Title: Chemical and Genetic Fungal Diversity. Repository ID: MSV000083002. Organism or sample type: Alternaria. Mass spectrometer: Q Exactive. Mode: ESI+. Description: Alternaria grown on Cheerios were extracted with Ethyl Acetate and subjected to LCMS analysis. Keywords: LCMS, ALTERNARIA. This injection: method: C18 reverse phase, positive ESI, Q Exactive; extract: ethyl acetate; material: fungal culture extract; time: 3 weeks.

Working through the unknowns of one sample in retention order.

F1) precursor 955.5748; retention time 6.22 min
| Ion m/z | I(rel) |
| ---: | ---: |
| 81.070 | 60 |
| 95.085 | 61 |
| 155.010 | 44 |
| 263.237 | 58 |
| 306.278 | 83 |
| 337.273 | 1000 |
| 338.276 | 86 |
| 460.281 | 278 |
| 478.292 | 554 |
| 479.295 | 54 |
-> Ion formula probably C46H89N2O14P2+. Class: Glycerophospholipids.
Fragment ions: 478.292 C23H45NO7P+; 460.281 C23H43NO6P+; 337.273 C21H37O3+; 306.278 C20H36NO+; 263.237 C18H31O+; 155.010 C3H8O5P+; 95.085 C7H11+; 81.070 C6H9+

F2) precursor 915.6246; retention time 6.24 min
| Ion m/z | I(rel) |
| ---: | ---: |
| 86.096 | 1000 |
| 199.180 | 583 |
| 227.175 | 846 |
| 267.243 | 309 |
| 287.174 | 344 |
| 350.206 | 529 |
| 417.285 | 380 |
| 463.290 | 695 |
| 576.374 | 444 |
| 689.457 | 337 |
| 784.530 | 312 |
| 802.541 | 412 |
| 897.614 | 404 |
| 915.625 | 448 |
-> Ion formula probably C48H83N8O9+. This scan alone may not settle the call.
Fragment ions: 915.625 C48H83N8O9+ precursor; 897.614 C48H81N8O8+ (H2O lost); 802.541 C42H72N7O8+; 784.530 C42H70N7O7+; 689.457 C36H61N6O7+; 576.374 C30H50N5O6+; 350.206 C18H28N3O4+; 287.174 C17H23N2O2+; 267.243 C16H31N2O+; 227.175 C12H23N2O2+; 199.180 C11H23N2O+; 86.096 C5H12N+

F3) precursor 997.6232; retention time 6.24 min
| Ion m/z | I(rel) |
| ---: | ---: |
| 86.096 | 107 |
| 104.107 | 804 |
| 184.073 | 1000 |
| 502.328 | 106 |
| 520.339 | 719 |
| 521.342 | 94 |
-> By mass alone: 104.107 C5H14NO+, 86.096 C5H12N+. Possible markers: 104.107 (choline).

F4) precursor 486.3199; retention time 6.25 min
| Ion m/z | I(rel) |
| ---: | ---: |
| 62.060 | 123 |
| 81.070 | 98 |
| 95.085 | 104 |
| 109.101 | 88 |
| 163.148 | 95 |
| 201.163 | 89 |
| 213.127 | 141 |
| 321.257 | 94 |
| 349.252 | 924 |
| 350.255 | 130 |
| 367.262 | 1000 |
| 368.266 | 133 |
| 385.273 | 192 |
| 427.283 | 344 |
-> Ion formula probably C29H44NO5+.
Fragment ions: 427.283 C27H39O4+ (C2H5NO lost); 385.273 C25H37O3+; 367.262 C25H35O2+; 349.252 C25H33O+; 321.257 C24H33+; 213.127 C15H17O+; 201.163 C15H21+; 163.148 C12H19+; 109.101 C8H13+; 95.085 C7H11+; 81.070 C6H9+

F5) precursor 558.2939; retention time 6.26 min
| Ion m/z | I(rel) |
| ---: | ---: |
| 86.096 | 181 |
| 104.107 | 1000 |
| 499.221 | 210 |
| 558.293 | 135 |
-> Tentatively the lipid LPC 18:2 (C26H50NO7P, [M+K]+).
Fragment ions: 558.293 C26H50KNO7P+ precursor; 499.221 C23H41KO7P+ (C3H9N lost); 104.107 C5H14NO+; 86.096 C5H12N+

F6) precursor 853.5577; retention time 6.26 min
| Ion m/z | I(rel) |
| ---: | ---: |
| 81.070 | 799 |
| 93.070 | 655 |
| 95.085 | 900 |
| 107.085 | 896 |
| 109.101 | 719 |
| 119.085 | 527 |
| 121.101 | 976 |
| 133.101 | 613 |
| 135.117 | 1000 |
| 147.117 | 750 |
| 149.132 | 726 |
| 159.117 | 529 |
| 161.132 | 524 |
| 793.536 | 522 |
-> Ion formula probably C54H77O8+. Another ion of the same compound would help confirm this.
Fragment ions: 793.536 C52H73O6+ (C2H4O2 lost); 161.132 C12H17+; 159.117 C12H15+; 149.132 C11H17+; 147.117 C11H15+; 135.117 C10H15+; 133.101 C10H13+; 121.101 C9H13+; 119.085 C9H11+; 109.101 C8H13+; 107.085 C8H11+; 95.085 C7H11+; 93.070 C7H9+; 81.070 C6H9+

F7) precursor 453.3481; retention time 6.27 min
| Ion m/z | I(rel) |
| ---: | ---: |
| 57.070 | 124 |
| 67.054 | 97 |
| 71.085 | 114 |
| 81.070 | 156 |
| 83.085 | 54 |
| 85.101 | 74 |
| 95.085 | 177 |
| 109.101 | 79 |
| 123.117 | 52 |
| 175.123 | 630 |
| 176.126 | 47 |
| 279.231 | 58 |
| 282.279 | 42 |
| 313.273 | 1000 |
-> Ion formula probably C29H45N2O2+. This scan alone may not settle the call.
Fragment ions: 282.279 C18H36NO+; 279.231 C18H31O2+; 175.123 C11H15N2+; 123.117 C9H15+; 109.101 C8H13+; 95.085 C7H11+; 85.101 C6H13+; 83.085 C6H11+; 81.070 C6H9+; 71.085 C5H11+; 67.054 C5H7+; 57.070 C4H9+

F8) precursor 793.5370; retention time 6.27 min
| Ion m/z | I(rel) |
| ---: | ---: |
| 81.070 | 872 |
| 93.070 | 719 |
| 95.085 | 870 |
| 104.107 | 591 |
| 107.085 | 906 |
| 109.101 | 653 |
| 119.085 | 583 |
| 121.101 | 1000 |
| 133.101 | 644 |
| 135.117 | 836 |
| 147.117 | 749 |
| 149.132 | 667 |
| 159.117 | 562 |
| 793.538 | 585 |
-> By mass alone: 159.117 C12H15+, 149.132 C11H17+, 147.117 C11H15+, 135.117 C10H15+, 133.101 C10H13+, 121.101 C9H13+, 119.085 C9H11+, 109.101 C8H13+, 107.085 C8H11+, 104.107 C5H14NO+, 95.085 C7H11+, 93.070 C7H9+, 81.070 C6H9+. Possible markers: 104.107 (choline).

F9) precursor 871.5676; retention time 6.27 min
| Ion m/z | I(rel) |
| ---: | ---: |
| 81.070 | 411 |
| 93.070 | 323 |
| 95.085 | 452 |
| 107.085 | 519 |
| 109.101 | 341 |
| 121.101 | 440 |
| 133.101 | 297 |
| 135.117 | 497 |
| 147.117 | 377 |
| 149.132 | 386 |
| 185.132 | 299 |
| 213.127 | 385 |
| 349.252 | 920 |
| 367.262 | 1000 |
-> By mass alone: 149.132 C11H17+, 147.117 C11H15+, 135.117 C10H15+, 133.101 C10H13+, 121.101 C9H13+, 109.101 C8H13+, 107.085 C8H11+, 95.085 C7H11+, 93.070 C7H9+, 81.070 C6H9+.

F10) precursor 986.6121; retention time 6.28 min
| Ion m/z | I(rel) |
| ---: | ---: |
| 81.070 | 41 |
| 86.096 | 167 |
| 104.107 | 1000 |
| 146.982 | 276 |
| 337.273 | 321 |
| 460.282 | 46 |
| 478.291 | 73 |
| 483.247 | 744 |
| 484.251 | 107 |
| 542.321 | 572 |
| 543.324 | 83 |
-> By mass alone: 104.107 C5H14NO+, 86.096 C5H12N+. Possible markers: 104.107 (choline).

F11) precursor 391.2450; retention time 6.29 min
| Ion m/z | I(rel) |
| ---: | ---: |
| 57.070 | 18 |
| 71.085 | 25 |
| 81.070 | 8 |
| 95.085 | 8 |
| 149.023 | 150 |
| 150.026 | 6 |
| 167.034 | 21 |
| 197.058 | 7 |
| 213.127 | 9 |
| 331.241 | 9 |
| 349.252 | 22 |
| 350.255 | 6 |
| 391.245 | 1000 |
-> C21H36NaO5+; most likely C21H36O5 as [M+Na]+. No structure assigned.
Fragment ions: 391.245 C21H36NaO5+ precursor; 213.127 C15H17O+; 167.034 C8H7O4+; 149.023 C8H5O3+; 95.085 C7H11+; 81.070 C6H9+; 71.085 C5H11+; 57.070 C4H9+

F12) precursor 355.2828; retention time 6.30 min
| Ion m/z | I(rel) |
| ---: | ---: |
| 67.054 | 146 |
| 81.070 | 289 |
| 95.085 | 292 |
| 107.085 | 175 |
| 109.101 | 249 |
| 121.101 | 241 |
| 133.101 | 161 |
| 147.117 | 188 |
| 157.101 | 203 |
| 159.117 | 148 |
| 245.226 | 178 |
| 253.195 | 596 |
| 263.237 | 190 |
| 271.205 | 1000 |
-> C21H39O4+; most likely C21H38O4 as [M+H]+. No structure assigned.
Fragment ions: 271.205 C19H27O+ (C2H12O3 lost); 263.237 C18H31O+ (C3H8O3 lost); 253.195 C19H25+; 245.226 C18H29+; 159.117 C12H15+; 157.101 C12H13+; 147.117 C11H15+; 133.101 C10H13+; 121.101 C9H13+; 109.101 C8H13+; 107.085 C8H11+; 95.085 C7H11+; 81.070 C6H9+; 67.054 C5H7+

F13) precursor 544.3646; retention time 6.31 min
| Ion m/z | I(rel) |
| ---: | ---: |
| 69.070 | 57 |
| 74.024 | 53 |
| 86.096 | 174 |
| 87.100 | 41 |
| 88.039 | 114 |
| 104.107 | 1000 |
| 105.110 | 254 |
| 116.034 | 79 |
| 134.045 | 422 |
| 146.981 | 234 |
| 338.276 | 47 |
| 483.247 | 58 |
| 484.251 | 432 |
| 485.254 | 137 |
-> By mass alone: 116.034 C4H6NO3+, 104.107 C5H14NO+, 88.039 C3H6NO2+, 86.096 C5H12N+, 74.024 C2H4NO2+, 69.070 C5H9+. Possible markers: 104.107 (choline), 86.096 (leucine or isoleucine immonium).

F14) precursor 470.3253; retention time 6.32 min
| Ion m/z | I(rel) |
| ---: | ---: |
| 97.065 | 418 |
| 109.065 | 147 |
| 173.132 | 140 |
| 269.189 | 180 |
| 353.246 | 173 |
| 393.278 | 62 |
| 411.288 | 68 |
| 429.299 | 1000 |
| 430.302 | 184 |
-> Ion formula probably C29H44NO4+. Another ion of the same compound would help confirm this.
Fragment ions: 429.299 C27H41O4+ (C2H3N lost); 411.288 C27H39O3+ (C2H5NO lost); 393.278 C27H37O2+ (C2H7NO2 lost); 353.246 C24H33O2+; 269.189 C19H25O+; 173.132 C13H17+; 109.065 C7H9O+; 97.065 C6H9O+

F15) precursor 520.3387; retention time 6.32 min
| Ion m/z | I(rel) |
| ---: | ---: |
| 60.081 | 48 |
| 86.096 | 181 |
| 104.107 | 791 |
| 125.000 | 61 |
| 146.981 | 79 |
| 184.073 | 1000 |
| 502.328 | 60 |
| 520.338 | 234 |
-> C26H51NO7P+; most likely C26H50NO7P as [M+H]+. No structure assigned. Class: Glycerophospholipids.
Fragment ions: 520.338 C26H51NO7P+ precursor; 502.328 C26H49NO6P+ (H2O lost); 184.073 C5H15NO4P+; 125.000 C2H6O4P+; 104.107 C5H14NO+; 86.096 C5H12N+; 60.081 C3H10N+

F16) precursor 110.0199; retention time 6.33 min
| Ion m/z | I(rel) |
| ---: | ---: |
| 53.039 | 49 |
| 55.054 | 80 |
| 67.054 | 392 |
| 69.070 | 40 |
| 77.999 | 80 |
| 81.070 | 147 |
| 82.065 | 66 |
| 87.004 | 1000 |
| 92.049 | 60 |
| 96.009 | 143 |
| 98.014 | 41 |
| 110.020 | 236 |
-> No annotation.

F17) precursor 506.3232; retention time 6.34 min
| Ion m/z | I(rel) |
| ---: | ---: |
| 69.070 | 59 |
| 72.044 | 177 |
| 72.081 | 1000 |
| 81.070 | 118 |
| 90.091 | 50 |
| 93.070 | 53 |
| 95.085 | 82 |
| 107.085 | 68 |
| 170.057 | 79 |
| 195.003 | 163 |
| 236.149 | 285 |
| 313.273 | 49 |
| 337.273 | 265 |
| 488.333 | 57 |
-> Ion formula probably C25H49NO7P+.
Fragment ions: 337.273 C21H37O3+; 313.273 C19H37O3+; 170.057 C4H13NO4P+; 107.085 C8H11+; 95.085 C7H11+; 93.070 C7H9+; 90.091 C4H12NO+; 81.070 C6H9+; 72.081 C4H10N+; 72.044 C3H6NO+; 69.070 C5H9+

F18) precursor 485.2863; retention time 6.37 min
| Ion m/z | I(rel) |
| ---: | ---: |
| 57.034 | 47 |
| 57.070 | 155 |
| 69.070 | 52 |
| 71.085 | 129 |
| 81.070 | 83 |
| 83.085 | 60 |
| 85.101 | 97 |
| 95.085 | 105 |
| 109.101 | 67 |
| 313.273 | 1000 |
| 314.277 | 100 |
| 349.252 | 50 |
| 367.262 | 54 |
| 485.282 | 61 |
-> Tentatively the lipid LPG 16:0 (C22H45O9P, [M+H]+).
Fragment ions: 485.282 C22H46O9P+ precursor; 313.273 C19H37O3+; 109.101 C8H13+; 95.085 C7H11+; 85.101 C6H13+; 83.085 C6H11+; 81.070 C6H9+; 71.085 C5H11+; 69.070 C5H9+; 57.070 C4H9+; 57.034 C3H5O+

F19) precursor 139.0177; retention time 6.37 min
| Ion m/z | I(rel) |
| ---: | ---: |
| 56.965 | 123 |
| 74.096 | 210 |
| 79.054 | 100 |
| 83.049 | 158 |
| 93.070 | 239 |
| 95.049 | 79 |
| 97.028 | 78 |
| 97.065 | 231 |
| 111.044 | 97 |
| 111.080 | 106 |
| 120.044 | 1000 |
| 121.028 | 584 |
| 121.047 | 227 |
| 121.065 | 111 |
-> Probably not a sample metabolite as such: calcium adduct ion, CaC4H7N2O+. This scan alone may not settle the call.

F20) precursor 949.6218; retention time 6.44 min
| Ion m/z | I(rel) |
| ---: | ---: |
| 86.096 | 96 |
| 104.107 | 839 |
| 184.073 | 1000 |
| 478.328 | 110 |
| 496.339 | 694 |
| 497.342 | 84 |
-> By mass alone: 104.107 C5H14NO+, 86.096 C5H12N+. Possible markers: 104.107 (choline).

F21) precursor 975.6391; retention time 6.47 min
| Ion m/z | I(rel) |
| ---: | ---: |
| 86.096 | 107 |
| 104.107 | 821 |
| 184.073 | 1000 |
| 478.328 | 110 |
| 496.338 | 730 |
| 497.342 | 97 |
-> By mass alone: 104.107 C5H14NO+, 86.096 C5H12N+. Possible markers: 104.107 (choline).

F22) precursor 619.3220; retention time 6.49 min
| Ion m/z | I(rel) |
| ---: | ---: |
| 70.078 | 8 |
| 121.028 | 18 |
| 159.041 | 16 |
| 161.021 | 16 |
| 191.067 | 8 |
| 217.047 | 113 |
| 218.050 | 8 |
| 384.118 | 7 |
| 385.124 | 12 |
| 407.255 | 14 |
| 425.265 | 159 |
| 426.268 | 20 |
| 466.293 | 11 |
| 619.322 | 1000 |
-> C35H48NaO8+; most likely C35H48O8 as [M+Na]+. No structure assigned.
Fragment ions: 619.322 C35H48NaO8+ precursor; 425.265 C25H38NaO4+; 407.255 C25H36NaO3+; 385.124 C19H22NaO7+; 217.047 C10H10NaO4+; 191.067 C9H12NaO3+; 161.021 C7H6NaO3+; 159.041 C8H8NaO2+; 121.028 C7H5O2+

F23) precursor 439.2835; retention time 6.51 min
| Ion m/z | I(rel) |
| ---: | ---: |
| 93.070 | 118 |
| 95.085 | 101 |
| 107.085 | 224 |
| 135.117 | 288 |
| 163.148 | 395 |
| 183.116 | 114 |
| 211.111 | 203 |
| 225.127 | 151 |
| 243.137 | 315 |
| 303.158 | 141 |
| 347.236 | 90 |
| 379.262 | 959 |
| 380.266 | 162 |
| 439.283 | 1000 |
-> C28H39O4+; most likely C28H38O4 as [M+H]+. No structure assigned. This scan alone may not settle the call.
Chance of each structure for C28H38O4 [M+H]+: CC(C=CC(C)C1CCC2C3=CC(=O)C4=CC(=O)CCC4(C)C3CCC21C)C(C)C(=O)O (in silico) (0.15); CC(C=CC(C)C1CCC2C3=C(CCC21C)C1(C)CCC(=O)CC1=CC3=O)C(C)C(=O)O (in silico) (0.03); something else (0.82)
Fragment ions: 439.283 C28H39O4+ precursor; 379.262 C26H35O2+ (C2H4O2 lost); 347.236 C25H31O+ (C3H8O3 lost); 303.158 C18H23O4+; 243.137 C16H19O2+; 225.127 C16H17O+; 211.111 C15H15O+; 183.116 C14H15+; 163.148 C12H19+; 135.117 C10H15+; 107.085 C8H11+; 95.085 C7H11+; 93.070 C7H9+

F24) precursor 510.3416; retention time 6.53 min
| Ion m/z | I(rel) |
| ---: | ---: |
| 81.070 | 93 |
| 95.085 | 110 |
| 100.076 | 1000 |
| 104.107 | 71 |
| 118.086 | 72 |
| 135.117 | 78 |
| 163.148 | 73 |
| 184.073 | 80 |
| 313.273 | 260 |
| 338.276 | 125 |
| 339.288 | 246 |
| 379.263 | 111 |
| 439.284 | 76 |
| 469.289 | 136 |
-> Tentative formulas, best first: C28H48NO7+ (score 0.65, explains 86%). Assuming C28H48NO7+: fragments: 439.284 C28H39O4+, 379.263 C26H35O2+, 339.288 C21H39O3+, 313.273 C19H37O3+, 163.148 C12H19+, 135.117 C10H15+, 118.086 C5H12NO2+, 104.107 C5H14NO+, 100.076 C5H10NO+, 95.085 C7H11+, 81.070 C6H9+.

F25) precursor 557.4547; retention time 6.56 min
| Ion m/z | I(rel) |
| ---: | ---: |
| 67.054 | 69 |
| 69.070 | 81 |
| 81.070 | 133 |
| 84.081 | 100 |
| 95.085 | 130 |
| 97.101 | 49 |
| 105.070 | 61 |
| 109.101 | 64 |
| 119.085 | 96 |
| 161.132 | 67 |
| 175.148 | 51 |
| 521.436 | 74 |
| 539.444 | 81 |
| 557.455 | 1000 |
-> Losses from the precursor: H2O to 539.444. By mass alone: 161.132 C12H17+, 119.085 C9H11+, 109.101 C8H13+, 105.070 C8H9+, 97.101 C7H13+, 95.085 C7H11+, 84.081 C5H10N+, 81.070 C6H9+, 69.070 C5H9+, 67.054 C5H7+. Possible markers: 84.081 (lysine or pipecolate immonium).

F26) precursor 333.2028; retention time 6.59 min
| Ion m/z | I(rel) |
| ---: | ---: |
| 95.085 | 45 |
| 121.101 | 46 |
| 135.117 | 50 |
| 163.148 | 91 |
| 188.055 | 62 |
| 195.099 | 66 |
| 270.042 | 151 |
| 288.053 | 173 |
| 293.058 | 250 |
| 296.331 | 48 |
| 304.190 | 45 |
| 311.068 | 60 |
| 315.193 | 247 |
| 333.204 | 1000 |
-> Ion formula probably C18H30NaO4+.

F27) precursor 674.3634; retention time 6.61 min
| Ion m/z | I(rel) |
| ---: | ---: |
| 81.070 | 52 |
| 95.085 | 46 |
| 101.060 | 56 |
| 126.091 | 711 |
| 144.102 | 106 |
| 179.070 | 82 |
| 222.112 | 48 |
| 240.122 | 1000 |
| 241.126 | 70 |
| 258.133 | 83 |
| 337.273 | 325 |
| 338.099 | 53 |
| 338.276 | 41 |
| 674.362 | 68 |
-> Tentative formulas, best first: C35H52N3O10+ (score 0.35, explains 94%). By mass alone: 144.102 C7H14NO2+, 126.091 C7H12NO+, 101.060 C5H9O2+, 81.070 C6H9+.

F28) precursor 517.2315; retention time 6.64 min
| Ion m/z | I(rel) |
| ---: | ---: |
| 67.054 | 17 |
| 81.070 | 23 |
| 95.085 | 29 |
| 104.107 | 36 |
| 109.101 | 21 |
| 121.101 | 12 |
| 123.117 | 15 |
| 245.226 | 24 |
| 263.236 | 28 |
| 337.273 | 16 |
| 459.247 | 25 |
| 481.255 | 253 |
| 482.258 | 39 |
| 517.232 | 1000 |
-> C27H39ClNaO6+; most likely C27H39ClO6 as [M+Na]+. No structure assigned.
Fragment ions: 517.232 C27H39ClNaO6+ precursor; 481.255 C27H38NaO6+ (HCl lost); 337.273 C21H37O3+; 263.236 C18H31O+; 245.226 C18H29+; 123.117 C9H15+; 121.101 C9H13+; 109.101 C8H13+; 95.085 C7H11+; 81.070 C6H9+; 67.054 C5H7+

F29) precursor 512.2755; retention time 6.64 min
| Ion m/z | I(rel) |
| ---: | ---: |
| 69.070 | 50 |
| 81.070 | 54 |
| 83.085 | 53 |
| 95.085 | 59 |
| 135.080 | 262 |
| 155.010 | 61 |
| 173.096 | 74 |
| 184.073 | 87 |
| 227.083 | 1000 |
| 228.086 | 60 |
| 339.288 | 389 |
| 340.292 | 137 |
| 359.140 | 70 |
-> C27H43ClNO6+; most likely C27H39ClO6 as [M+NH4]+. No structure assigned. Class: Benzene and substituted derivatives.
Chance of each structure for C27H39ClO6 [M+NH4]+: CCCCOCCOCC(O)COc1ccc(C(C)(C)c2ccc(OCC(O)CCl)cc2)cc1 (in silico) (0.19); something else (0.81)
Fragment ions: 339.288 C21H39O3+; 227.083 C12H16ClO2+; 184.073 C6H15ClNO3+; 173.096 C12H13O+; 155.010 C4H8ClO4+; 135.080 C9H11O+; 95.085 C7H11+; 83.085 C6H11+; 81.070 C6H9+; 69.070 C5H9+
